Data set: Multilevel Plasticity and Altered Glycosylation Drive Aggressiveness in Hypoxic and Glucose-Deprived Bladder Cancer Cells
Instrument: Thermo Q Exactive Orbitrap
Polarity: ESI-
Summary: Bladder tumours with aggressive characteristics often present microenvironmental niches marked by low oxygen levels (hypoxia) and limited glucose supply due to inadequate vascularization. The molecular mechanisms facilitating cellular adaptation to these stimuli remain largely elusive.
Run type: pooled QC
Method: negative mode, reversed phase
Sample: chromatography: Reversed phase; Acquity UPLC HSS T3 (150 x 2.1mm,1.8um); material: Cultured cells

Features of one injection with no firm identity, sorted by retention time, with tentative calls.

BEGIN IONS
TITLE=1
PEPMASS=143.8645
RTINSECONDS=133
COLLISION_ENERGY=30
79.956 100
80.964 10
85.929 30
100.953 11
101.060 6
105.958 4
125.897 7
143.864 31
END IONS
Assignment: Reads as inorganic or metal-containing ion. (p = 0.80) The spectrum may be mixed.

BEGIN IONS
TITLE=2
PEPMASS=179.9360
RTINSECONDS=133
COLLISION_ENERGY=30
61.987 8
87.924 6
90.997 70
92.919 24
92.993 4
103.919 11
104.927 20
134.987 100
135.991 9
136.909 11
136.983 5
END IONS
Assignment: Reads as inorganic or metal-containing ion. (p = 0.80) The spectrum may be mixed.

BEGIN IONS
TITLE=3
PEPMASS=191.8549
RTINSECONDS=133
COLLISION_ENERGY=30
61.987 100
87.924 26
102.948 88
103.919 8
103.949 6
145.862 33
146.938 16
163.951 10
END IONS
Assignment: Reads as inorganic or metal-containing ion. (p = 0.80) The spectrum may be mixed.

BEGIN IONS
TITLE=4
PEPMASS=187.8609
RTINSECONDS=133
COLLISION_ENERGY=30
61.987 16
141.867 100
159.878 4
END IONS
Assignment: Reads as inorganic or metal-containing ion. (p = 0.80)

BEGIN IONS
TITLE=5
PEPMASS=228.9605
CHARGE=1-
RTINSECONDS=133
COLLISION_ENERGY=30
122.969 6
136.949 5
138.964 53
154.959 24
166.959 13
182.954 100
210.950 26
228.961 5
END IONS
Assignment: Reads as inorganic or metal-containing ion. (p = 0.80)

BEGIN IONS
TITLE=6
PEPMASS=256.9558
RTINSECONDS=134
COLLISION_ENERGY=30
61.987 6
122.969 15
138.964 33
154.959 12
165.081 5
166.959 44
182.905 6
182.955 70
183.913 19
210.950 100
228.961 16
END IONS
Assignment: Reads as inorganic or metal-containing ion. (p = 0.80)

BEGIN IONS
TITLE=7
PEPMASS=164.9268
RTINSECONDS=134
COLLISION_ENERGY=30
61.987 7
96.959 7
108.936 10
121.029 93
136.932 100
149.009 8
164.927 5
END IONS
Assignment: Reads as inorganic or metal-containing ion. (p = 0.80)

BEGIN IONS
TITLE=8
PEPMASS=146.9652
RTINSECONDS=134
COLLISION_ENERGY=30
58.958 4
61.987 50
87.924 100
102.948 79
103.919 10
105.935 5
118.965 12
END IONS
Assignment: Reads as inorganic or metal-containing ion. (p = 0.80) The spectrum may be mixed.

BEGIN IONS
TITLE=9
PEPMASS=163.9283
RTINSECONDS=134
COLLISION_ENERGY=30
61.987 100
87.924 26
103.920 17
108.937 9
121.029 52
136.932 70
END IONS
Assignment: Reads as inorganic or metal-containing ion. (p = 0.80)

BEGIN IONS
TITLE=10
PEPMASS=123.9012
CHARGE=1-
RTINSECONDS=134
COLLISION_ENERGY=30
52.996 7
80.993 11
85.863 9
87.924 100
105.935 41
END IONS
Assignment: Reads as inorganic or metal-containing ion. This scan alone may not settle the call. (p = 0.75)

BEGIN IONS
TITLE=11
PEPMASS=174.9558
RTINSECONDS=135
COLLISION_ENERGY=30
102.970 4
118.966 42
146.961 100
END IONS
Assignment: Reads as inorganic or metal-containing ion. (p = 0.80)

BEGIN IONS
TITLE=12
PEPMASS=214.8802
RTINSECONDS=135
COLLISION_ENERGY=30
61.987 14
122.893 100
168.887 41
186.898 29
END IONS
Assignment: Reads as inorganic or metal-containing ion. (p = 0.80)

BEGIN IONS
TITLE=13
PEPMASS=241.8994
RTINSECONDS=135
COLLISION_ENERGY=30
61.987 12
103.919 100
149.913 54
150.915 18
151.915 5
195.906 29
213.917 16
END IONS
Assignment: Reads as inorganic or metal-containing ion. (p = 0.80)

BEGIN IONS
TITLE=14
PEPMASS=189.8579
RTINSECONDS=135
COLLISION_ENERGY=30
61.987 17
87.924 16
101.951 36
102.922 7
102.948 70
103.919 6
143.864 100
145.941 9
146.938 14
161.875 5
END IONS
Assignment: Reads as inorganic or metal-containing ion. (p = 0.80)

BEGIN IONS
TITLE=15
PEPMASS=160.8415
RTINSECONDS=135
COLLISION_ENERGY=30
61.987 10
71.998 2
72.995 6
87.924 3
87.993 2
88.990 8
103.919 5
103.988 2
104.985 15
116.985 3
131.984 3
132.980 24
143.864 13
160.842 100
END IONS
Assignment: Reads as inorganic or metal-containing ion. (p = 0.80)

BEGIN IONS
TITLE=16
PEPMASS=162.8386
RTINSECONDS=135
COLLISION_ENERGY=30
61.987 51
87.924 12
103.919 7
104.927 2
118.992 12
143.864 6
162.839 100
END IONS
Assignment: Reads as inorganic or metal-containing ion. (p = 0.80)

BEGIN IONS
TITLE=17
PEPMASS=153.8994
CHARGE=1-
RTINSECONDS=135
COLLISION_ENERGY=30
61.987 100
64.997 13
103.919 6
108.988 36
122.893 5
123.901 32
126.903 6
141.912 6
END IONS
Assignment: Reads as inorganic or metal-containing ion. (p = 0.80)

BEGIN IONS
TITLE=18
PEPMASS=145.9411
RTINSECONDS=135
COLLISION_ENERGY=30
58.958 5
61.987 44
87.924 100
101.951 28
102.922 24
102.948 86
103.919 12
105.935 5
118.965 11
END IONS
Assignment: Reads as inorganic or metal-containing ion. (p = 0.80)

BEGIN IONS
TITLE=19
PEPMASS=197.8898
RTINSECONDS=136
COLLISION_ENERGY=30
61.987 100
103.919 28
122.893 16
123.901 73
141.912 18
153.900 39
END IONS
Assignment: Reads as inorganic or metal-containing ion. (p = 0.80)

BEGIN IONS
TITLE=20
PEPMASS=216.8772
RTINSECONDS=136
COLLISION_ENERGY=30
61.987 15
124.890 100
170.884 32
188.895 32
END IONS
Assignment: Reads as inorganic or metal-containing ion. (p = 0.80)

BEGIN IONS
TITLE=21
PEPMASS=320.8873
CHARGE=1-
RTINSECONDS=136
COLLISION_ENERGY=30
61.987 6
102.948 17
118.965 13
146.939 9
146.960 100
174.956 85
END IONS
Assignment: Reads as inorganic or metal-containing ion. (p = 0.80)

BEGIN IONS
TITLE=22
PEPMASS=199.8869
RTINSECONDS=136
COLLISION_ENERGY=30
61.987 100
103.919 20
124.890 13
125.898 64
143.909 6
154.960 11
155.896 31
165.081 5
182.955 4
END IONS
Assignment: Reads as inorganic or metal-containing ion. (p = 0.80)

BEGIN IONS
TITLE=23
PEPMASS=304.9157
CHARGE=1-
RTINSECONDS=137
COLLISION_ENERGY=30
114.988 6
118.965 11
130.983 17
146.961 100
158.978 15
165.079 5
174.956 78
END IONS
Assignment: Reads as inorganic or metal-containing ion. (p = 0.80)

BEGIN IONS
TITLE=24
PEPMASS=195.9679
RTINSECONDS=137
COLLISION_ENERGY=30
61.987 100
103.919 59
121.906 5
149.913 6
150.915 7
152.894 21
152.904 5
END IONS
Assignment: Reads as inorganic or metal-containing ion. (p = 0.80) The spectrum may be mixed.

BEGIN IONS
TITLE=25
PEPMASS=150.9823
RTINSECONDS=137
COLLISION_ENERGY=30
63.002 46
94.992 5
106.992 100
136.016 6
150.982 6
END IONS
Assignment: Tentative composition C2H3N2O4S-. (p = 0.64)

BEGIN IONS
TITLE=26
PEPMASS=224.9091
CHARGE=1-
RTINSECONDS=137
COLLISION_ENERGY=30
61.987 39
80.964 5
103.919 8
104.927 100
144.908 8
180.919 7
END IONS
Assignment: Reads as inorganic or metal-containing ion. (p = 0.80)

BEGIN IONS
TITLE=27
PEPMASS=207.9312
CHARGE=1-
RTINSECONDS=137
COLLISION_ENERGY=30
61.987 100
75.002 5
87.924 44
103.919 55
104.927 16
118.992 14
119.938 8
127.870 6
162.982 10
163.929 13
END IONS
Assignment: Reads as inorganic or metal-containing ion. (p = 0.80) The spectrum may be mixed.

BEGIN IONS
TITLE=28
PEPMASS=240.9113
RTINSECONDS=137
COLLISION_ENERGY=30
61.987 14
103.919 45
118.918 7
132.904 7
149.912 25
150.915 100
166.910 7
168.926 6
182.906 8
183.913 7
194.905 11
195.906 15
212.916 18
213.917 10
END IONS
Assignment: Reads as inorganic or metal-containing ion. (p = 0.80)

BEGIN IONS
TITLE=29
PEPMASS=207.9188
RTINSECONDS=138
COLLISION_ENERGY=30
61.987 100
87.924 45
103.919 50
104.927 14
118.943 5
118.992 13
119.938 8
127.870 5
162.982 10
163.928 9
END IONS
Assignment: Reads as inorganic or metal-containing ion. (p = 0.80) The spectrum may be mixed.
